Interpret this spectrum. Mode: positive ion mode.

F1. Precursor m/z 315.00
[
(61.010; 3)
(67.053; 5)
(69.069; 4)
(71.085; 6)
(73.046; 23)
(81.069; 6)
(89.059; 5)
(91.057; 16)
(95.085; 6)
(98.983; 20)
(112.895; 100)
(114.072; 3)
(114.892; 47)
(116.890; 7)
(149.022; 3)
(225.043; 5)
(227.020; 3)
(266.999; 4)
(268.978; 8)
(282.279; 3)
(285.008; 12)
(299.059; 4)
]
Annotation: Likely inorganic or metal-containing ion. This scan alone may not settle the call. (p = 0.78). Eluted at 12.3 min.

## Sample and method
Organism listed for the study: Water
Method: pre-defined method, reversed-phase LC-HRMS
Material: drinking water passive sampler extract
Keywords: Network
Repository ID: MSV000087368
